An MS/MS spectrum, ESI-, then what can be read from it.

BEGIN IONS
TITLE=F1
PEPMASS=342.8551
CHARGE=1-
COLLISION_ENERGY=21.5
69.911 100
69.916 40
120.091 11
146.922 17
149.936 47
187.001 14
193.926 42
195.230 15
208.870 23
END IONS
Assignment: Likely inorganic or metal-containing ion. Elutes at 2384 s.

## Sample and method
Organism: Solanum lycopersicum
MS platform: Thermo Q Exactive Plus Orbitrap
This injection: material: roots; extract: isopropanol/chloroform/methanol lipid extraction; method: C30 reversed phase, negative mode; strain: Moneymaker; treatment: hypoxia (48 h waterlogging); chromatography: Reversed phase; Thermo Accucore C30 (150 x 2.1mm,2.6um)
Data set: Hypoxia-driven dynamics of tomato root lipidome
